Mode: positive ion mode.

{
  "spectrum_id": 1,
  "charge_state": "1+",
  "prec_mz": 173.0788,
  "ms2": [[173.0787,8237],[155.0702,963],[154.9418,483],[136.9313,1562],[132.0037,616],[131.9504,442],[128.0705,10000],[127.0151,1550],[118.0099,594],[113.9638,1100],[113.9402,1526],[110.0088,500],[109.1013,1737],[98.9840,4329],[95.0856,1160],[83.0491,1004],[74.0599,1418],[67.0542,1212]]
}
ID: Best ion formula, uncertain: C7H10N4Na+. Possibly formed in the source. Much of the strong signal is not assigned to this ion. RT 108 s.

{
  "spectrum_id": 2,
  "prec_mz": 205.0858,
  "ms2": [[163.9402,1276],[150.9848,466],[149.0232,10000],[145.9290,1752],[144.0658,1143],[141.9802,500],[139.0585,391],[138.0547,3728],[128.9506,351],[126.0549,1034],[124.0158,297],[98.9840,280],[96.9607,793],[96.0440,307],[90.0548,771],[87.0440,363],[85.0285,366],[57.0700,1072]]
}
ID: Ion formula C12H13O3+; adduct and structure open. This scan alone may not settle the call. Confidence 0.98. RT 109 s.
Ranked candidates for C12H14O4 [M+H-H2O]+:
Diethyl phthalate, CCOC(=O)c1ccccc1C(=O)OCC: 0.15
Monobutyl phthalate, CCCCOC(=O)c1ccccc1C(=O)O: 0.10
none of these: 0.75
Fragment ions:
m/z 149.0232 C8H5O3+ loss of C4H8
m/z 57.0700 C4H9+

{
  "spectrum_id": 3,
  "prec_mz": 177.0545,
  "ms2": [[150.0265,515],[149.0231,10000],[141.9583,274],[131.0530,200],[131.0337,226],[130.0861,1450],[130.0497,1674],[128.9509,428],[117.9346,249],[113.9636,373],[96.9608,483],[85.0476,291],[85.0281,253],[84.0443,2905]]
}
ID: Tentatively Monoethyl phthalate, CCOC(=O)c1ccccc1C(=O)O (C10H10O4, [M+H-H2O]+). Confidence 0.65. RT 109 s.
Ranked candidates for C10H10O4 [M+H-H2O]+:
Monoethyl phthalate, CCOC(=O)c1ccccc1C(=O)O: 0.65
none of these: 0.35
Fragment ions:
m/z 149.0231 C8H5O3+ loss of C2H4

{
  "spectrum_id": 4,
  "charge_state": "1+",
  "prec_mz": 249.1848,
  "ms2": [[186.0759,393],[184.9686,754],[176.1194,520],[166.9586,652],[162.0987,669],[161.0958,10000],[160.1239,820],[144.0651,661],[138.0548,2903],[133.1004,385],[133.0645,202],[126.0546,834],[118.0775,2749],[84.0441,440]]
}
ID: Ion C16H25O2+, likely [M+H]+ of C16H24O2; structure open. This scan alone may not settle the call. Confidence 0.84. RT 109 s.
Fragment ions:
m/z 161.0958 C11H13O+ loss of C5H12O
m/z 118.0775 C9H10+•

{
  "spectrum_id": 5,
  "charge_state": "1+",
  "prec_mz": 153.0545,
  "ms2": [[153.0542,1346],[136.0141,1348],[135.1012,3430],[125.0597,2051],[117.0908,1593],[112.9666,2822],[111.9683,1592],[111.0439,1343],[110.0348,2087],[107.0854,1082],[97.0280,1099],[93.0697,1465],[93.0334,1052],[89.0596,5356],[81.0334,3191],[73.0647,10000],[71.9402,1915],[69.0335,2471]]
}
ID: Ion formula C8H9O3+; adduct and structure open. RT 109 s.

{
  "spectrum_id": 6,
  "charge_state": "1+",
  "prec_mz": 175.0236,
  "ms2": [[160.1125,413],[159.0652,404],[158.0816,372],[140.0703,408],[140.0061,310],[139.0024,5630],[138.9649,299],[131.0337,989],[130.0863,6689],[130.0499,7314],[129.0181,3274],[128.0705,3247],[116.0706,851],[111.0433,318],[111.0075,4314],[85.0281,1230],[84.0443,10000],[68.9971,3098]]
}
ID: Ion C6H7O6+, likely [M+H]+ of C6H6O6; structure open. Much of the strong signal is not assigned to this ion. RT 109 s.

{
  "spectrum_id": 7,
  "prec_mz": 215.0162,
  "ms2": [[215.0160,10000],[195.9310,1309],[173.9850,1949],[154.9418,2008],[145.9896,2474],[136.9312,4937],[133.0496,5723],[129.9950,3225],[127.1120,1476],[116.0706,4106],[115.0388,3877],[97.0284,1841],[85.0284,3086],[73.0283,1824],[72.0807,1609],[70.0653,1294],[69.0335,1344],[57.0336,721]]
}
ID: Small ions: 115.0388 C5H7O3+, 85.0284 C4H5O2+, 73.0283 C3H5O2+, 57.0336 C3H5O+. No confident formula. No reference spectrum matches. RT 110 s.

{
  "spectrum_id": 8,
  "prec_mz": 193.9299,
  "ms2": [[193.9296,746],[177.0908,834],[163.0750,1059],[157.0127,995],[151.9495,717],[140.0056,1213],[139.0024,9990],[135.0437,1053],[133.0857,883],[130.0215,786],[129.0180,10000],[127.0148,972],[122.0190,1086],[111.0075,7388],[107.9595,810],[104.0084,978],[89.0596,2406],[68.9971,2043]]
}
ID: No confident formula. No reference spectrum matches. RT 110 s.

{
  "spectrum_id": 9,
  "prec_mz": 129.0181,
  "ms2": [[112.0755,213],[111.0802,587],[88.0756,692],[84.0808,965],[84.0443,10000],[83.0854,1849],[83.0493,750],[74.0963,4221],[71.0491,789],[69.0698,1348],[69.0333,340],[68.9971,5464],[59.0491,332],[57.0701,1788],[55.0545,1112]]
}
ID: Best ion formula, uncertain: C5H5O4+. Much of the strong signal is not assigned to this ion. RT 110 s.

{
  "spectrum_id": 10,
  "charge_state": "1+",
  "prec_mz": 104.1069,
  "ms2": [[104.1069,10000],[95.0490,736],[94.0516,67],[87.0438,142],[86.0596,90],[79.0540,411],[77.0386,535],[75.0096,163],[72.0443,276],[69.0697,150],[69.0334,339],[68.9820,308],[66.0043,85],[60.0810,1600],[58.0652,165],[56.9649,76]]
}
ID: Ion C5H14NO+, likely [M]+ of C5H14NO; structure open. RT 113 s.

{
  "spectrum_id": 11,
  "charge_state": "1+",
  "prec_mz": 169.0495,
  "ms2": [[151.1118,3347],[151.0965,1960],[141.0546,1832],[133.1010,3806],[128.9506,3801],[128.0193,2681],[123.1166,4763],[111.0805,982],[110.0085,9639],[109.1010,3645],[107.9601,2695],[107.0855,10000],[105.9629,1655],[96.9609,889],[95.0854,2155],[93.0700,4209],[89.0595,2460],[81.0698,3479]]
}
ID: Ion C8H9O4+, likely [M+H]+ of C8H8O4; structure open. Much of the strong signal is not assigned to this ion. RT 113 s.

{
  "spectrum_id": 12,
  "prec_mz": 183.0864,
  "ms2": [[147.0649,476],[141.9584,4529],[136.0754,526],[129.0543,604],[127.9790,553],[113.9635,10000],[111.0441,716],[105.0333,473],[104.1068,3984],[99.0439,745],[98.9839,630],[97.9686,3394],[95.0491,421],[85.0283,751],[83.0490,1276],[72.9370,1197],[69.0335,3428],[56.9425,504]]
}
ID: Ion formula C6H15O6+; adduct and structure open. Much of the strong signal is not assigned to this ion. RT 113 s.

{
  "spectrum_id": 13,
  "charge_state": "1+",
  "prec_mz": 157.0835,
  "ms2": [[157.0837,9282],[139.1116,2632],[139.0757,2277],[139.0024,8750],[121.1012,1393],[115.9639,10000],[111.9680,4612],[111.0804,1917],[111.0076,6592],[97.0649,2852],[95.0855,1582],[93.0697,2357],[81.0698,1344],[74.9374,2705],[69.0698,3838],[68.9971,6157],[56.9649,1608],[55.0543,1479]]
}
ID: Best ion formula, uncertain: C6H14NaO3+. This scan alone may not settle the call. Much of the strong signal is not assigned to this ion. RT 114 s.

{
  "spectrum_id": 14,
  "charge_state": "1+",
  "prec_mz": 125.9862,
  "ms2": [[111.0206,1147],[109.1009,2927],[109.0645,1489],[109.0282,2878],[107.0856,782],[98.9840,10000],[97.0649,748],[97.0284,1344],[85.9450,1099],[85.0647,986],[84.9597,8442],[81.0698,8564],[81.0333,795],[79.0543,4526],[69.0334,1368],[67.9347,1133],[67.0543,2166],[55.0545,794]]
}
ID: No confident formula. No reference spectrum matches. RT 114 s.

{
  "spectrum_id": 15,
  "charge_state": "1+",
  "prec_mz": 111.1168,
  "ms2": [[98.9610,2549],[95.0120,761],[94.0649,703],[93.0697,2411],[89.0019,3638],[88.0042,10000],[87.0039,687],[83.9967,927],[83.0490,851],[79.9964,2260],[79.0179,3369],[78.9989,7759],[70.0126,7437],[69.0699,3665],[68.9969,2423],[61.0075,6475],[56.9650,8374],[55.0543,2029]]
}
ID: Best ion formula, uncertain: C8H15+. This scan alone may not settle the call. Much of the strong signal is not assigned to this ion. RT 114 s.

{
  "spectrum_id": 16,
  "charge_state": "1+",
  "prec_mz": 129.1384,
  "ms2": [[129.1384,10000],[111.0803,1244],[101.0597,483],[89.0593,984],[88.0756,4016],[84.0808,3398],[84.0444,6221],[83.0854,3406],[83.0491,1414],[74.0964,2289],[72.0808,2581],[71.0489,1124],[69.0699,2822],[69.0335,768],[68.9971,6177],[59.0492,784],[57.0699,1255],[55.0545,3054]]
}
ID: Best ion formula, uncertain: C7H17N2+. RT 116 s.

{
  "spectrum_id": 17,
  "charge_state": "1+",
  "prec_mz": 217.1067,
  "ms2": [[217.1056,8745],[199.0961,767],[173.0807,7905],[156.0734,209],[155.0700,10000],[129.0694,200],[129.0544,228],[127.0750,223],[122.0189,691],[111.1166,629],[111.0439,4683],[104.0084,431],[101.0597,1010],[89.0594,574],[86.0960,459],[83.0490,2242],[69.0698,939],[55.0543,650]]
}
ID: Tentatively Lactone G (AA-DEG), O=C1CCCCC(=O)OCCOCCO1 (C10H16O5, [M+H]+). Confidence 0.61. RT 117 s.
Ranked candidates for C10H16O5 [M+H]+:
Lactone G (AA-DEG), O=C1CCCCC(=O)OCCOCCO1: 0.61
none of these: 0.39
Fragment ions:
m/z 217.1056 C10H17O5+ precursor
m/z 199.0961 C10H15O4+ loss of H2O
m/z 173.0807 C8H13O4+ loss of C2H4O
m/z 155.0700 C8H11O3+ loss of C2H6O2
m/z 111.1166 C8H15+
m/z 111.0439 C6H7O2+
m/z 101.0597 C5H9O2+
m/z 89.0594 C4H9O2+
m/z 83.0490 C5H7O+
m/z 69.0698 C5H9+
m/z 55.0543 C4H7+

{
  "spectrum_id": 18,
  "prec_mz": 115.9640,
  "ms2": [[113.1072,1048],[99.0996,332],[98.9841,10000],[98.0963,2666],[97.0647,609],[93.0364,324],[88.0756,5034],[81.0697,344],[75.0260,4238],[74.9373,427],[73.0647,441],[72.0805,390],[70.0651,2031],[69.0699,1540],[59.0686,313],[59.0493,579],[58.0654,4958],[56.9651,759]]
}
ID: No confident formula. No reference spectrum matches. RT 117 s.

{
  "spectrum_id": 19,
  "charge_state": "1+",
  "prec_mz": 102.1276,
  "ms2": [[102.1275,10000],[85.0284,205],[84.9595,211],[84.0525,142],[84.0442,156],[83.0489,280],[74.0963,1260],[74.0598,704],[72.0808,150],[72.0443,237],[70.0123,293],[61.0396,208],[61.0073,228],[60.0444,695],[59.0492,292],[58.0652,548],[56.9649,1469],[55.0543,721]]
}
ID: Ion formula C6H16N+; adduct and structure open. RT 119 s.

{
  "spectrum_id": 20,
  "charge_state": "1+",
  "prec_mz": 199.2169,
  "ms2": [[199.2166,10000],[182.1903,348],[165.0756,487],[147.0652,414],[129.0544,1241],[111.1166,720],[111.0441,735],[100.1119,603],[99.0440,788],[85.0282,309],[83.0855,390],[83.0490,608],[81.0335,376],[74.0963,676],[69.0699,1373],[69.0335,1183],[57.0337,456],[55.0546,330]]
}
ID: Best ion formula, uncertain: C12H27N2+. RT 120 s.

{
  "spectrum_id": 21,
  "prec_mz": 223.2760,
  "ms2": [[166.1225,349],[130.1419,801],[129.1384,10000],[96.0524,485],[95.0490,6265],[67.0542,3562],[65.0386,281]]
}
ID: No confident formula. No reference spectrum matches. RT 122 s.

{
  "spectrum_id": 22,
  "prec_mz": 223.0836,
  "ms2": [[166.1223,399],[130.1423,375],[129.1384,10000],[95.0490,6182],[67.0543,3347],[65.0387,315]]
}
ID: Small ions: 95.0490 C6H7O+, 67.0543 C5H7+. No confident formula. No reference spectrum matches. RT 122 s.

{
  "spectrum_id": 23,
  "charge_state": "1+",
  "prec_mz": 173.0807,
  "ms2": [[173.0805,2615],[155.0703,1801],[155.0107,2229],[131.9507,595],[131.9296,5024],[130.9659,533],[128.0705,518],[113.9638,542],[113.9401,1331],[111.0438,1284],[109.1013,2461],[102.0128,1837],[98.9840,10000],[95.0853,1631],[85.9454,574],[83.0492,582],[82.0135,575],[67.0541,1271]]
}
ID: Best ion formula, uncertain: C8H13O4+. This scan alone may not settle the call. Much of the strong signal is not assigned to this ion. RT 124 s.

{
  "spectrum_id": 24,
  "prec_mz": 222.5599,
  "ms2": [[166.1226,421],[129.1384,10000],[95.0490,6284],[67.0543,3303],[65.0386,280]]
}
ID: No confident formula. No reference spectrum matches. RT 124 s.

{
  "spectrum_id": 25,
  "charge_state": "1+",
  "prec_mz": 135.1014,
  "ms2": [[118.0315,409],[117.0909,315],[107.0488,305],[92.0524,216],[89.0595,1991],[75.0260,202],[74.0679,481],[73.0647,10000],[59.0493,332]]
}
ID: Likely 2-(2-Ethoxyethoxy)ethanol, CCOCCOCCO (C6H14O3, [M+H]+). Class: Organooxygen compounds. Confidence 0.80. RT 125 s.
Ranked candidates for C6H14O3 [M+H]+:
2-(2-Ethoxyethoxy)ethanol, CCOCCOCCO: 0.80
none of these: 0.20
Fragment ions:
m/z 89.0595 C4H9O2+ loss of C2H6O
m/z 73.0647 C4H9O+ from *CCOCC

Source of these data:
Listed for the study as a whole: Aspergillaceae sp., Meruliaceae sp.
Acquired on: Q Exactive Plus
Study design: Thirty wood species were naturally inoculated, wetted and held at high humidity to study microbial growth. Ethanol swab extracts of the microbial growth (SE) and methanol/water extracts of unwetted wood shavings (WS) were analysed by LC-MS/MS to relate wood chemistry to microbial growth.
Run details: material: surface swab of wetted wood coupon (microbial growth); method: reverse phase LC-MS/MS, Q Exactive Plus; extract: ethanol swab extract
Data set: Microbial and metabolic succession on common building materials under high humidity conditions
